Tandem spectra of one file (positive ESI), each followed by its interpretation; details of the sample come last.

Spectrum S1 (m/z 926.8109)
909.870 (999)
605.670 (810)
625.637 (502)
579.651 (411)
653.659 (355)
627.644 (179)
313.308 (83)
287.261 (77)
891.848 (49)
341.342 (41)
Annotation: The ion is C59H108NO6+. A better scan would help confirm this. Elutes at 71.3 min.

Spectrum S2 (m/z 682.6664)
479.554 (999) "C34H71+"
451.512 (452)
241.186 (407)
269.241 (238)
465.540 (229) "C33H69+"
493.566 (156)
255.203 (99)
423.474 (90)
297.270 (67)
507.593 (66)
664.890 (64)
665.719 (53)
227.163 (52)
Annotation: Ion formula probably C43H88NO4+. A better scan would help confirm this. Elutes at 70.8 min.

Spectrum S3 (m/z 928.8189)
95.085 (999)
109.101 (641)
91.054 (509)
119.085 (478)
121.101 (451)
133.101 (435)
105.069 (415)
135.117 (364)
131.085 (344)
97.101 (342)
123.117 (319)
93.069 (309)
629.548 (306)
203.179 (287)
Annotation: Ion formula probably C59H108NO6+. Elutes at 71.3 min.

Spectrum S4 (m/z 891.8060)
874.837 (999)
591.572 (933) "C39H75O3+"
873.863 (686)
592.590 (637)
579.544 (600) "C36H71N2O3+"
561.576 (569)
590.573 (550)
605.588 (436) "C40H77O3+"
617.607 (412)
649.577 (410) "C41H77O5+"
604.597 (365)
606.596 (302)
580.572 (286)
593.624 (282) "C40H81O2+"
Annotation: Ion formula probably C55H107N2O6+. Another ion of the same compound would help confirm this. Elutes at 71.2 min.

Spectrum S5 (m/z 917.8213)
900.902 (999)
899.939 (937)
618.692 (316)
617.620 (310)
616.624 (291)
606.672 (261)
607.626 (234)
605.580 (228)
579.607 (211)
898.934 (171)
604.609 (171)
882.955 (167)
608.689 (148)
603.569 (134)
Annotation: Ion formula probably C57H109N2O6+. A better scan would help confirm this. Elutes at 71.2 min.

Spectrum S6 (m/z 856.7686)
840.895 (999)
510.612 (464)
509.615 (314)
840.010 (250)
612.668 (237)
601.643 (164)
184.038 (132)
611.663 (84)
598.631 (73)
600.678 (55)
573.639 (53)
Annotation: Ion formula probably C55H102NO5+. A better scan would help confirm this. Elutes at 71.0 min.

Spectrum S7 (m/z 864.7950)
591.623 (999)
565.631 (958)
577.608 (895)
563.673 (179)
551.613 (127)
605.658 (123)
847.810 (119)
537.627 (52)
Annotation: Ion formula probably C54H106NO6+. Elutes at 71.5 min.

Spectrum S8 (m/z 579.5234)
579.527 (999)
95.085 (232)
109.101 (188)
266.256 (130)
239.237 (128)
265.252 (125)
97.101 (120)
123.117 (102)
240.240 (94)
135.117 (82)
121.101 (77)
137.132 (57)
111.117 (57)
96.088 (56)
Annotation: Low-mass fragments fit 137.132 C10H17+, 135.117 C10H15+, 123.117 C9H15+, 121.101 C9H13+, 111.117 C8H15+, 109.101 C8H13+, 97.101 C7H13+, 95.085 C7H11+. No formula scored well. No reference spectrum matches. Elutes at 71.3 min.

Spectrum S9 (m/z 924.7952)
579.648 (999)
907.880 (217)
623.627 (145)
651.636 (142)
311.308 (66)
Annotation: The ion is C59H106NO6+. A better scan would help confirm this. Elutes at 71.0 min.

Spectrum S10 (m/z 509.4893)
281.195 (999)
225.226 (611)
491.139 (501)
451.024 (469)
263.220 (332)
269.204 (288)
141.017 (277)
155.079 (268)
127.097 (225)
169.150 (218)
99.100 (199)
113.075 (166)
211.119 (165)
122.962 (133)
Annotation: Ion formula probably C33H65O3+. A better scan would help confirm this. Some main peaks are unassigned, so the spectrum may be mixed. Elutes at 71.8 min.

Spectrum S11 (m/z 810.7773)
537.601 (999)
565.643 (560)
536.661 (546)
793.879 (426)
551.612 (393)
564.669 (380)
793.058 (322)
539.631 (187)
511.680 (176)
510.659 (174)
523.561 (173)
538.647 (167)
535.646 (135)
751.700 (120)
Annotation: Ion formula probably C51H102NO5+. The selected precursor is its M+2 isotope peak. Elutes at 71.8 min.

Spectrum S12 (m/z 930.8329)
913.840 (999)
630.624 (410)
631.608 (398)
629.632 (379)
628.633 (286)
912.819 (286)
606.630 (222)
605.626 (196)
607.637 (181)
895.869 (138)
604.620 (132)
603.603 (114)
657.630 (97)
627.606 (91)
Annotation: The ion is C59H110NO6+. The selected precursor is its M+2 isotope peak. Elutes at 71.6 min.

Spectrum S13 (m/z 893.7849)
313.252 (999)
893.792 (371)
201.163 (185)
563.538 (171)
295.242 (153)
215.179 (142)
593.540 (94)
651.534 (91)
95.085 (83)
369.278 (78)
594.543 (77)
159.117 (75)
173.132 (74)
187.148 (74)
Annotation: Low-mass fragments fit 173.132 C13H17+, 159.117 C12H15+, 95.085 C7H11+. No formula scored well. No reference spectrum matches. Elutes at 71.8 min.

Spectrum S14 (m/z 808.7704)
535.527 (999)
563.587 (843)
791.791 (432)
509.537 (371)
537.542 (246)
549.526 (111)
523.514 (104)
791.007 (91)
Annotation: Ion formula probably C51H102NO5+. A better scan would help confirm this. Elutes at 71.7 min.

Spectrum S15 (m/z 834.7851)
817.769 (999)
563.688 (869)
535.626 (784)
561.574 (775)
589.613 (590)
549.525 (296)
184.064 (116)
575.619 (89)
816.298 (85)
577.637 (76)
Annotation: Ion formula probably C53H104NO5+. Elutes at 71.8 min.

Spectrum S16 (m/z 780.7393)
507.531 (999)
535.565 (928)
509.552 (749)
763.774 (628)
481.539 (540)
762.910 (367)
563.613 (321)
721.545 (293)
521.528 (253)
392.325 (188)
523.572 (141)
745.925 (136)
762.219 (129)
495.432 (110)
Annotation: Ion formula probably C49H98NO5+. Elutes at 71.1 min.

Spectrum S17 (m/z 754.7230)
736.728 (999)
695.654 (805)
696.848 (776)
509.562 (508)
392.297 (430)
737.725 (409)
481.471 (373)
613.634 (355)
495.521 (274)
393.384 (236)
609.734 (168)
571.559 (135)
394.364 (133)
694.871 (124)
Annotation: Ion formula probably C47H96NO5+. A better scan would help confirm this. Elutes at 71.1 min.

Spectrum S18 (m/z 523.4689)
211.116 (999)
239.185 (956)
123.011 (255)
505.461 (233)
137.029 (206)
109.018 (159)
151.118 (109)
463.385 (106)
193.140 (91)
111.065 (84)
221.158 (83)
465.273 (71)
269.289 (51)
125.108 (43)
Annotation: The ion is C33H63O4+. A better scan would help confirm this. Elutes at 71.8 min.

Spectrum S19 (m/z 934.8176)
651.531 (999) "C43H71O4+"
629.550 (700) "C41H73O4+"
649.515 (552) "C43H69O4+"
627.533 (545) "C41H71O4+"
652.536 (516)
630.554 (399)
605.550 (335) "C39H73O4+"
650.519 (296)
628.536 (295)
603.532 (246) "C39H71O4+"
625.517 (228) "C41H69O4+"
623.498 (227)
184.073 (198) "C9H12O4+•"
677.544 (180)
Annotation: Ion formula probably C61H108NO5+. Elutes at 71.5 min.

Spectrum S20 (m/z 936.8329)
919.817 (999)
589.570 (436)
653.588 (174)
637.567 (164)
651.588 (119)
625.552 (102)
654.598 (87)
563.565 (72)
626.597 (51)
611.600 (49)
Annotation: Ion formula probably C61H110NO5+. A better scan would help confirm this. Elutes at 71.8 min.

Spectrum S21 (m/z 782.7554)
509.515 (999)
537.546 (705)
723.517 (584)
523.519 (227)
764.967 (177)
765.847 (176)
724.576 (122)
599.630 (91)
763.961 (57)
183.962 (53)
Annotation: Ion formula probably C49H100NO5+. Elutes at 71.8 min.

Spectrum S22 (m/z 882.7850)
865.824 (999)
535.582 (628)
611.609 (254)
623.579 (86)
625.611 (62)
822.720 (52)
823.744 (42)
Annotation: Ion formula probably C57H104NO5+. A better scan would help confirm this. Elutes at 71.0 min.

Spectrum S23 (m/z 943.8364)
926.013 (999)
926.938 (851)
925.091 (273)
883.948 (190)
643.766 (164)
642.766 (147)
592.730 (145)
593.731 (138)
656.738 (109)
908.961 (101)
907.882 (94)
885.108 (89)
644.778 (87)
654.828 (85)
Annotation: Ion formula probably C59H111N2O6+. Another ion of the same compound would help confirm this. Elutes at 71.4 min.

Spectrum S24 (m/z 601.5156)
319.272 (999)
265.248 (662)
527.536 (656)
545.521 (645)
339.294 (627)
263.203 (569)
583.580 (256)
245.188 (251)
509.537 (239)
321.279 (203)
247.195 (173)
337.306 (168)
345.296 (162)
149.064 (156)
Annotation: Ion formula probably C39H69O4+. Some main peaks are unassigned, so the spectrum may be mixed. Elutes at 70.8 min.

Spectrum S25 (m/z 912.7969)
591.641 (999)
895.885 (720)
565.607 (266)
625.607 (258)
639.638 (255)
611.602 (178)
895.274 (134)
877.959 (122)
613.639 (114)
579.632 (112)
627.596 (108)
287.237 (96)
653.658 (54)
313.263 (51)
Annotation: Ion formula probably C58H106NO6+. Elutes at 71.0 min.

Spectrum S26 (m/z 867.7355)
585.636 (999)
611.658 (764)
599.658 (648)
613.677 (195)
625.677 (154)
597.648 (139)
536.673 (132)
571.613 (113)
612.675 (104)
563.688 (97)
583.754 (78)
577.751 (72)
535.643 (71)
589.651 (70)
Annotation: The ion is C54H100NaO6+. A better scan would help confirm this. Elutes at 71.0 min.

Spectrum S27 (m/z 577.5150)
265.195 (999) "C20H25+"
313.275 (509)
239.179 (436) "C18H23+"
247.174 (241)
321.281 (168)
237.176 (117)
503.513 (115)
341.312 (104)
134.971 (92)
149.039 (82)
151.041 (68)
123.016 (65)
137.125 (64)
165.104 (63)
Annotation: Likely formula C37H70O5 ([M+H-H2O]+, ion C37H69O4+). A better scan would help confirm this. Elutes at 71.5 min.

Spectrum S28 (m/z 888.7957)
589.663 (999) "C42H85+"
603.630 (548)
871.848 (241)
575.666 (116)
617.648 (106)
Annotation: The ion is C56H106NO6+. A better scan would help confirm this. Elutes at 70.9 min.

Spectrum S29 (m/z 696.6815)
479.517 (999) "C33H67O+"
255.183 (445)
451.508 (408)
507.547 (310) "C35H71O+"
283.226 (240) "C17H31O3+"
493.523 (237)
465.489 (186)
241.155 (94)
679.594 (92)
227.119 (90)
423.469 (78)
311.272 (73) "C23H35+"
269.212 (72)
678.814 (60)
Annotation: Ion formula probably C44H90NO4+. A better scan would help confirm this. Elutes at 71.2 min.

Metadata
Organism: Homo sapiens
Mass spectrometer: LTQ Orbitrap Velos
Preparation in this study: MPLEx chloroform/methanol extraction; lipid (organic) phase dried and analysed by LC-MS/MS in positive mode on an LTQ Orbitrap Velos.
Treatment: mock infection
Material: Calu-3 2B4 cells
Time: 12 hours
Method: lipidomics, positive mode
Project: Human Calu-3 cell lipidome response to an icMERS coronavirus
